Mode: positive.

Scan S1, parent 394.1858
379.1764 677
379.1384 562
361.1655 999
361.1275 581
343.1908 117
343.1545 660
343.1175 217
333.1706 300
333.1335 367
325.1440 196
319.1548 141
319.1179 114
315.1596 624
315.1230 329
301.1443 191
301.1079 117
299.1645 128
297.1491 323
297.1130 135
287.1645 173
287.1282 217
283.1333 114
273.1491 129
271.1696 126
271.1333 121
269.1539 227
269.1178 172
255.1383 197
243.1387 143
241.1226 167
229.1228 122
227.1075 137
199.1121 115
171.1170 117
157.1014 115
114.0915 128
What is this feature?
Best ion formula, uncertain: C20H28NO7+. RT 5.7 min.
Assigned peaks: 333.1706 C19H25O5+ loss of CH3NO2 | 333.1335 C18H21O6+ loss of C2H7NO | 319.1548 C18H23O5+ loss of C2H5NO2 | 319.1179 C17H19O6+ loss of C3H9NO | 315.1596 C19H23O4+ loss of CH5NO3 | 315.1230 C18H19O5+ loss of C2H9NO2 | 301.1443 C18H21O4+ loss of C2H7NO3 | 301.1079 C17H17O5+ loss of C3H11NO2 | 299.1645 C19H23O3+ loss of CH5NO4 | 297.1491 C19H21O3+ loss of CH7NO4 | 297.1130 C18H17O4+ loss of C2H11NO3 | 287.1645 C18H23O3+ | 287.1282 C17H19O4+ | 283.1333 C18H19O3+ | 273.1491 C17H21O3+ | 271.1696 C18H23O2+ | 271.1333 C17H19O3+ | 269.1539 C18H21O2+ | 269.1178 C17H17O3+ | 255.1383 C17H19O2+ | 243.1387 C16H19O2+ | 241.1226 C16H17O2+ | 229.1228 C15H17O2+ | 227.1075 C15H15O2+ | 199.1121 C14H15O+ | 171.1170 C13H15+ | 157.1014 C12H13+

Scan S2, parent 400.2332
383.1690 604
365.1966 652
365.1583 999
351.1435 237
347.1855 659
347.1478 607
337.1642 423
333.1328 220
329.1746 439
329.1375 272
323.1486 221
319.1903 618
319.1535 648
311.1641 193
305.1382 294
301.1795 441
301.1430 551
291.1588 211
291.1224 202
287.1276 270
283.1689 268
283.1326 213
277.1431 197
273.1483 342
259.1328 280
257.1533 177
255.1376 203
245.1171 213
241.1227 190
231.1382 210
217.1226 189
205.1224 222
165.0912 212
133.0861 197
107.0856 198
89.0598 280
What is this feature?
Ion C20H34NO7+, likely [M+NH4]+ of C20H30O7; structure open. RT 6.0 min.
Assigned peaks: 365.1966 C20H29O6+ loss of H2O + NH3 | 347.1855 C20H27O5+ loss of 2 H2O + NH3 | 337.1642 C18H25O6+ loss of C2H9NO | 329.1746 C20H25O4+ loss of H9NO3 | 323.1486 C17H23O6+ loss of C3H11NO | 319.1903 C19H27O4+ loss of CH7NO3 | 319.1535 C18H23O5+ loss of C2H11NO2 | 311.1641 C20H23O3+ loss of H11NO4 | 305.1382 C17H21O5+ loss of C3H13NO2 | 301.1795 C19H25O3+ loss of CH9NO4 | 301.1430 C18H21O4+ loss of C2H13NO3 | 291.1588 C17H23O4+ | 287.1276 C17H19O4+ | 283.1689 C19H23O2+ | 283.1326 C18H19O3+ | 273.1483 C17H21O3+ | 257.1533 C17H21O2+ | 255.1376 C17H19O2+ | 217.1226 C14H17O2+ | 205.1224 C13H17O2+ | 165.0912 C10H13O2+ | 133.0861 C6H13O3+ | 107.0856 C8H11+ | 89.0598 C4H9O2+

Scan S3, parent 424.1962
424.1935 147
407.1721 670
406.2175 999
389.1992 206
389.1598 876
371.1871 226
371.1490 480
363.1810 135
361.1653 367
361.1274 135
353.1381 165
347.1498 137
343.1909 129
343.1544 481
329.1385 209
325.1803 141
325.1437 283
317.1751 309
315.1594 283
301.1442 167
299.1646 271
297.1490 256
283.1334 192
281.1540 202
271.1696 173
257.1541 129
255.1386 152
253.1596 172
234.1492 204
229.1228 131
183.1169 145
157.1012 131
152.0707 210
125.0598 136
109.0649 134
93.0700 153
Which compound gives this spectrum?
Ion formula C21H30NO8+; adduct and structure open. RT 5.6 min.
Assigned peaks: 424.1935 C21H30NO8+ (precursor) | 407.1721 C21H27O8+ loss of NH3 | 389.1598 C21H25O7+ loss of H2O + NH3 | 371.1490 C21H23O6+ loss of 2 H2O + NH3 | 363.1810 C20H27O6+ loss of CH3NO2 | 361.1653 C20H25O6+ loss of CH5NO2 | 361.1274 C19H21O7+ loss of C2H9NO | 353.1381 C21H21O5+ loss of H9NO3 | 347.1498 C19H23O6+ loss of C2H7NO2 | 343.1544 C20H23O5+ loss of CH7NO3 | 329.1385 C19H21O5+ loss of C2H9NO3 | 325.1437 C20H21O4+ loss of CH9NO4 | 317.1751 C19H25O4+ | 315.1594 C19H23O4+ | 301.1442 C18H21O4+ | 299.1646 C19H23O3+ | 297.1490 C19H21O3+ | 283.1334 C18H19O3+ | 281.1540 C19H21O2+ | 271.1696 C18H23O2+ | 257.1541 C17H21O2+ | 255.1386 C17H19O2+ | 253.1596 C18H21O+ | 234.1492 C14H20NO2+ | 229.1228 C15H17O2+ | 183.1169 C14H15+ | 157.1012 C12H13+ | 152.0707 C8H10NO2+ | 125.0598 C7H9O2+ | 109.0649 C7H9O+ | 93.0700 C7H9+

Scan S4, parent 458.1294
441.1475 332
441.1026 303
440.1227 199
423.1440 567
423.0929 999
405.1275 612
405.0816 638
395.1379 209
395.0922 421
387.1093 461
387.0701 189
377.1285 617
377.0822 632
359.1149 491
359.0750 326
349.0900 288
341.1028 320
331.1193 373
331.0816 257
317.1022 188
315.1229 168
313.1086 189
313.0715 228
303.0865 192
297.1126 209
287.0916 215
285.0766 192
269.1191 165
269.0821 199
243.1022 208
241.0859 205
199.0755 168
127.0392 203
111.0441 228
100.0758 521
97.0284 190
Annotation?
Mass differences fit NH3 to 441.1026, H2O + NH3 to 423.0929. Low-mass fragments fit 127.0392 C6H7O3+, 111.0441 C6H7O2+, 100.0758 C5H10NO+, 97.0284 C5H5O2+. No formula scored well. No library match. RT 1.4 min.

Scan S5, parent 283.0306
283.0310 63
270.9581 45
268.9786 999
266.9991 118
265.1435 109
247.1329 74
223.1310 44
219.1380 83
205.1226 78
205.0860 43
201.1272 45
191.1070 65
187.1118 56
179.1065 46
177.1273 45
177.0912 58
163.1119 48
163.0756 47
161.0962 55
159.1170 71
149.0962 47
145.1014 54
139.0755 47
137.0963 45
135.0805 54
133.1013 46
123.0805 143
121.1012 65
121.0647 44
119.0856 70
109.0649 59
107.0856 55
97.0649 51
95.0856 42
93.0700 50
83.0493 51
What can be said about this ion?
No formula scored well. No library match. RT 6.0 min.

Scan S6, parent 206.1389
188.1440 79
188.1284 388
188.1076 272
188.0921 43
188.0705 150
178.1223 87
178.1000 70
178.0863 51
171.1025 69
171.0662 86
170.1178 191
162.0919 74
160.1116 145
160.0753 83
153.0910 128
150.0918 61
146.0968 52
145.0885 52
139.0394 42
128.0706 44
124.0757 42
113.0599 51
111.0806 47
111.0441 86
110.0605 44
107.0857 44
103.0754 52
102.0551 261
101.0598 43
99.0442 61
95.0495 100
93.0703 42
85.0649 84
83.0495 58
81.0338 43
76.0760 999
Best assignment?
Tentatively Dexpanthenol, CC(C)(CO)C(O)C(=O)NCCCO or a related isomer (C9H19NO4, [M+H]+). RT 2.0 min.
Candidates for C9H19NO4 [M+H]+, with the chance of each: Dexpanthenol, CC(C)(CO)C(O)C(=O)NCCCO: 13% | not listed: 87%
Assigned peaks: 188.1284 C9H18NO3+ loss of H2O | 171.1025 C9H15O3+ loss of H2O + NH3 | 170.1178 C9H16NO2+ loss of 2 H2O | 153.0910 C9H13O2+ loss of 2 H2O + NH3 | 128.0706 C6H10NO2+ loss of C3H10O2 | 124.0757 C7H10NO+ loss of C2H10O3 | 113.0599 C6H9O2+ loss of C3H11NO2 | 111.0806 C7H11O+ loss of C2H9NO3 | 111.0441 C6H7O2+ loss of C3H13NO2 | 110.0605 C6H8NO+ loss of C3H12O3 | 107.0857 C8H11+ loss of CH9NO4 | 103.0754 C5H11O2+ | 102.0551 C4H8NO2+ | 101.0598 C5H9O2+ | 99.0442 C5H7O2+ | 95.0495 C6H7O+ | 93.0703 C7H9+ | 85.0649 C5H9O+ | 83.0495 C5H7O+ | 81.0338 C5H5O+ | 76.0760 C3H10NO+

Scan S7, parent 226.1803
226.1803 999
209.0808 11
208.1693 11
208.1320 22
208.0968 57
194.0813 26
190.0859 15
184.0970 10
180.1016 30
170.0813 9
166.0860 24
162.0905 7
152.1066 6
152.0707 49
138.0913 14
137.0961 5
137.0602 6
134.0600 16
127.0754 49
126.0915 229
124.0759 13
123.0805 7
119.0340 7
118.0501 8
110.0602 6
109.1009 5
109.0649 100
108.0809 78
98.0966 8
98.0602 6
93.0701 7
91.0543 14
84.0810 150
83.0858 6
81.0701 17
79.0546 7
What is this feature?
Ion C13H24NO2+, likely [M+H]+ of C13H23NO2; structure open. RT 3.4 min.
Assigned peaks: 226.1803 C13H24NO2+ (precursor) | 208.1693 C13H22NO+ loss of H2O | 138.0913 C8H12NO+ loss of C5H12O | 127.0754 C7H11O2+ loss of C6H13N | 126.0915 C7H12NO+ | 124.0759 C7H10NO+ | 109.0649 C7H9O+ | 108.0809 C7H10N+ | 91.0543 C7H7+ | 84.0810 C5H10N+ | 81.0701 C6H9+

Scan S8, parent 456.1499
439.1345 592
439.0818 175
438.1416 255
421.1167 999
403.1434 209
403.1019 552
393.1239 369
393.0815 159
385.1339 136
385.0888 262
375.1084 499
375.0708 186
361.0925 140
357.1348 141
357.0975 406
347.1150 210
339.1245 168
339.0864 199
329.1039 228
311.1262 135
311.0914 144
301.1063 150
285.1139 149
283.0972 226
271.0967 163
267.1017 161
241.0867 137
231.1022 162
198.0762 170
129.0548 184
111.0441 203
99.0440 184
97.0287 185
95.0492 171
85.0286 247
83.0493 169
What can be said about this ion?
Best ion formula, uncertain: C20H26NO11+. RT 1.2 min.
Assigned peaks: 438.1416 C20H24NO10+ loss of H2O | 403.1019 C20H19O9+ loss of 2 H2O + NH3 | 393.0815 C18H17O10+ loss of C2H9NO | 375.1084 C19H19O8+ loss of CH7NO3 | 375.0708 C18H15O9+ loss of C2H11NO2 | 361.0925 C18H17O8+ loss of C2H9NO3 | 357.0975 C19H17O7+ loss of CH9NO4 | 339.0864 C19H15O6+ | 311.0914 C18H15O5+ | 301.1063 C17H17O5+ | 283.0972 C17H15O4+ | 271.0967 C16H15O4+ | 267.1017 C17H15O3+ | 241.0867 C15H13O3+ | 231.1022 C14H15O3+ | 198.0762 C9H12NO4+ | 129.0548 C6H9O3+ | 111.0441 C6H7O2+ | 99.0440 C5H7O2+ | 97.0287 C5H5O2+ | 95.0492 C6H7O+ | 85.0286 C4H5O2+ | 83.0493 C5H7O+

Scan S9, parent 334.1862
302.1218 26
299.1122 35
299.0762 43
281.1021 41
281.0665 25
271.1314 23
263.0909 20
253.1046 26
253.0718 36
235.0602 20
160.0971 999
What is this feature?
Best ion formula, uncertain: C15H28NO7+. RT 1.3 min.
Assigned peaks: 160.0971 C7H14NO3+

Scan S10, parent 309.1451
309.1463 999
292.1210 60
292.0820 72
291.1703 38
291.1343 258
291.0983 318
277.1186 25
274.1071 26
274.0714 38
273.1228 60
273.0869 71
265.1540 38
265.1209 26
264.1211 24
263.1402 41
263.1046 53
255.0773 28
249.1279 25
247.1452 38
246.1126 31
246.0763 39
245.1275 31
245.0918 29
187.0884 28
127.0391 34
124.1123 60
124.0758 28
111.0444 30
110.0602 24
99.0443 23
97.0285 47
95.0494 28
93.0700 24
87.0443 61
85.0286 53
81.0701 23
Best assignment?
Ion formula C15H21N2O5+; adduct and structure open. This scan alone may not settle the call. RT 0.8 min.
Assigned peaks: 309.1463 C15H21N2O5+ (precursor) | 291.1343 C15H19N2O4+ loss of H2O | 277.1186 C14H17N2O4+ loss of CH4O | 274.1071 C15H16NO4+ loss of H2O + NH3 | 273.1228 C15H17N2O3+ loss of 2 H2O | 265.1540 C14H21N2O3+ loss of CO2 | 263.1402 C14H19N2O3+ loss of CH2O2 | 247.1452 C14H19N2O2+ loss of CH2O3 | 246.1126 C14H16NO3+ loss of CH5NO2 | 246.0763 C13H12NO4+ loss of C2H9NO | 245.0918 C13H13N2O3+ loss of C2H8O2 | 127.0391 C6H7O3+ | 124.1123 C8H14N+ | 124.0758 C7H10NO+ | 111.0444 C6H7O2+ | 110.0602 C6H8NO+ | 99.0443 C5H7O2+ | 97.0285 C5H5O2+ | 95.0494 C6H7O+ | 93.0700 C7H9+ | 87.0443 C4H7O2+ | 85.0286 C4H5O2+ | 81.0701 C6H9+

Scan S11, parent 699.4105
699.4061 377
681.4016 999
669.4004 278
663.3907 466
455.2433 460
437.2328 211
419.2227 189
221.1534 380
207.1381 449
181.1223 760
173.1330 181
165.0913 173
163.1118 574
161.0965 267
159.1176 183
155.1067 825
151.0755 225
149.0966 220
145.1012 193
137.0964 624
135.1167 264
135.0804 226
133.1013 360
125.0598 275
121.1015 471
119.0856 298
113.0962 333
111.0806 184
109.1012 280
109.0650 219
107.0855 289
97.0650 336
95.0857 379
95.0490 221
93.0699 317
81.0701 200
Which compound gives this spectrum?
Best ion formula, uncertain: C40H59O10+. RT 5.8 min.
Assigned peaks: 699.4061 C40H59O10+ (precursor) | 681.4016 C40H57O9+ loss of H2O | 669.4004 C39H57O9+ loss of CH2O | 663.3907 C40H55O8+ loss of 2 H2O | 455.2433 C27H35O6+ | 437.2328 C27H33O5+ | 419.2227 C27H31O4+ | 221.1534 C14H21O2+ | 207.1381 C13H19O2+ | 181.1223 C11H17O2+ | 173.1330 C13H17+ | 165.0913 C10H13O2+ | 163.1118 C11H15O+ | 161.0965 C11H13O+ | 159.1176 C12H15+ | 155.1067 C9H15O2+ | 151.0755 C9H11O2+ | 149.0966 C10H13O+ | 145.1012 C11H13+ | 137.0964 C9H13O+ | 135.1167 C10H15+ | 135.0804 C9H11O+ | 133.1013 C10H13+ | 125.0598 C7H9O2+ | 121.1015 C9H13+ | 119.0856 C9H11+ | 113.0962 C7H13O+ | 111.0806 C7H11O+ | 109.1012 C8H13+ | 109.0650 C7H9O+ | 107.0855 C8H11+ | 97.0650 C6H9O+ | 95.0857 C7H11+ | 95.0490 C6H7O+ | 93.0699 C7H9+ | 81.0701 C6H9+

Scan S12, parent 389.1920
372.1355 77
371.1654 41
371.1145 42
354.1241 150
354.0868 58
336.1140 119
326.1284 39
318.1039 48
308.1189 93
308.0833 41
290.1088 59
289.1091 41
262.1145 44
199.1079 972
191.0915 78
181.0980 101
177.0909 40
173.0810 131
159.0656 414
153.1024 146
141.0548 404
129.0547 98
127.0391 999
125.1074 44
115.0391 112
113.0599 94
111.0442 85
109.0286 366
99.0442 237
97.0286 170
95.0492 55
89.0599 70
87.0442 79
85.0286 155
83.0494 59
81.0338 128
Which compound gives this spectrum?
Low-mass fragments fit 159.0656 C7H11O4+, 153.1024 C8H13N2O+, 141.0548 C7H9O3+, 129.0547 C6H9O3+, 127.0391 C6H7O3+, 115.0391 C5H7O3+, 113.0599 C6H9O2+, 111.0442 C6H7O2+, 109.0286 C6H5O2+, 99.0442 C5H7O2+, 97.0286 C5H5O2+, 95.0492 C6H7O+, 89.0599 C4H9O2+, 87.0442 C4H7O2+, 85.0286 C4H5O2+, 83.0494 C5H7O+, 81.0338 C5H5O+. No formula scored well. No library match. RT 2.9 min.

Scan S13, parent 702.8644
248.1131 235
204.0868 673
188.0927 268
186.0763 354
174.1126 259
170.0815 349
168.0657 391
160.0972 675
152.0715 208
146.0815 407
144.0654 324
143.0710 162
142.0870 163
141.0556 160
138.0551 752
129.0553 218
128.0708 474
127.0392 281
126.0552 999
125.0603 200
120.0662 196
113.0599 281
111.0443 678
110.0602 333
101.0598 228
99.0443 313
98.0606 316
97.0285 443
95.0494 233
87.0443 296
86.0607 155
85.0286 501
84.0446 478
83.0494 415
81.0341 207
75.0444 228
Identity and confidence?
Low-mass fragments fit 174.1126 C8H16NO3+, 170.0815 C8H12NO3+, 168.0657 C8H10NO3+, 160.0972 C7H14NO3+, 152.0715 C8H10NO2+, 146.0815 C6H12NO3+, 144.0654 C6H10NO3+, 143.0710 C7H11O3+, 142.0870 C7H12NO2+, 138.0551 C7H8NO2+, 129.0553 C6H9O3+, 128.0708 C6H10NO2+, 127.0392 C6H7O3+, 126.0552 C6H8NO2+, 125.0603 C7H9O2+, 120.0662 C4H10NO3+, 113.0599 C6H9O2+, 111.0443 C6H7O2+, 110.0602 C6H8NO+, 101.0598 C5H9O2+, 99.0443 C5H7O2+, 98.0606 C5H8NO+, 97.0285 C5H5O2+, 95.0494 C6H7O+, 87.0443 C4H7O2+, 86.0607 C4H8NO+, 85.0286 C4H5O2+, 84.0446 C4H6NO+, 83.0494 C5H7O+, 81.0341 C5H5O+, 75.0444 C3H7O2+. Often a marker: 84.0446 (glutamate or glutamine fragment); isomers are possible. No formula scored well. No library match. RT 0.6 min.

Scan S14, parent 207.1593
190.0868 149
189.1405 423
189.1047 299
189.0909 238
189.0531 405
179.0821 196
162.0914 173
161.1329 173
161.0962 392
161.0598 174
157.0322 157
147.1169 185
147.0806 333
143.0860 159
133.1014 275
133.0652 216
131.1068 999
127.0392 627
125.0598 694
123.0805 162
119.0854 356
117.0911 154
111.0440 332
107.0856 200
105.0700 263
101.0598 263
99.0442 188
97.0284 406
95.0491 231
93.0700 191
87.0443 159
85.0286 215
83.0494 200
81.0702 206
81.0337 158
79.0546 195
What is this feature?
Low-mass fragments fit 131.1068 C7H15O2+, 117.0911 C6H13O2+. No formula scored well. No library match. RT 1.2 min.

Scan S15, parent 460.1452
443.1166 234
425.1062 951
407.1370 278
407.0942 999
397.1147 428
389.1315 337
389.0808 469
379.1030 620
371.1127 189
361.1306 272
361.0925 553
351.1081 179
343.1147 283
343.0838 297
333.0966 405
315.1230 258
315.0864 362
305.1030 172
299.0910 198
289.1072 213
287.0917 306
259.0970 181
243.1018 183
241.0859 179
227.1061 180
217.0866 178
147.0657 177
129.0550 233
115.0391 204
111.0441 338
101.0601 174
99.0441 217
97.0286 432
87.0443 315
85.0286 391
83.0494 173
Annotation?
Ion formula C19H26NO12+; adduct and structure open. This scan alone may not settle the call. RT 1.2 min.
Assigned peaks: 397.1147 C18H21O10+ loss of CH5NO2 | 389.1315 C16H23NO10+• | 379.1030 C18H19O9+ loss of CH7NO3 | 361.0925 C18H17O8+ loss of CH9NO4 | 351.1081 C17H19O8+ | 333.0966 C17H17O7+ | 315.1230 C18H19O5+ | 315.0864 C17H15O6+ | 305.1030 C16H17O6+ | 299.0910 C17H15O5+ | 289.1072 C16H17O5+ | 287.0917 C16H15O5+ | 259.0970 C15H15O4+ | 243.1018 C15H15O3+ | 241.0859 C15H13O3+ | 227.1061 C15H15O2+ | 217.0866 C13H13O3+ | 147.0657 C6H11O4+ | 129.0550 C6H9O3+ | 115.0391 C5H7O3+ | 111.0441 C6H7O2+ | 101.0601 C5H9O2+ | 99.0441 C5H7O2+ | 97.0286 C5H5O2+ | 87.0443 C4H7O2+ | 85.0286 C4H5O2+ | 83.0494 C5H7O+

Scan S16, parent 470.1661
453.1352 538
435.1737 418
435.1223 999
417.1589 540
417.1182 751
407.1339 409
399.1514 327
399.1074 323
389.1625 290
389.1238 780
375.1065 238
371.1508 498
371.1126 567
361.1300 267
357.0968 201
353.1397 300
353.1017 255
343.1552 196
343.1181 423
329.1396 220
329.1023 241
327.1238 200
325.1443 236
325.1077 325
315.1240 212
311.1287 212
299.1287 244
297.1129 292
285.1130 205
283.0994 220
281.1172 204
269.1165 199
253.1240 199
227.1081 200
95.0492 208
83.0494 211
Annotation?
Best ion formula, uncertain: C21H28NO11+. RT 3.6 min.
Assigned peaks: 417.1182 C21H21O9+ loss of 2 H2O + NH3 | 407.1339 C20H23O9+ loss of CH5NO2 | 399.1514 C18H25NO9+• | 399.1074 C21H19O8+ loss of H9NO3 | 389.1238 C20H21O8+ loss of CH7NO3 | 375.1065 C19H19O8+ loss of C2H9NO3 | 371.1126 C20H19O7+ loss of CH9NO4 | 361.1300 C19H21O7+ | 357.0968 C19H17O7+ | 353.1017 C20H17O6+ | 343.1552 C20H23O5+ | 343.1181 C19H19O6+ | 329.1396 C19H21O5+ | 329.1023 C18H17O6+ | 327.1238 C19H19O5+ | 325.1443 C20H21O4+ | 325.1077 C19H17O5+ | 315.1240 C18H19O5+ | 311.1287 C19H19O4+ | 299.1287 C18H19O4+ | 297.1129 C18H17O4+ | 285.1130 C17H17O4+ | 281.1172 C18H17O3+ | 269.1165 C17H17O3+ | 95.0492 C6H7O+ | 83.0494 C5H7O+

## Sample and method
Source given for the study: environmental samples
MS platform: Q Exactive
Study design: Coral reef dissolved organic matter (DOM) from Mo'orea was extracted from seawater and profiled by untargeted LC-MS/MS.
Material: seawater DOM (PPL extract)
Setting: coral reef, Mo'orea
Method: Q Exactive LC-MS/MS, PPL extract
Title: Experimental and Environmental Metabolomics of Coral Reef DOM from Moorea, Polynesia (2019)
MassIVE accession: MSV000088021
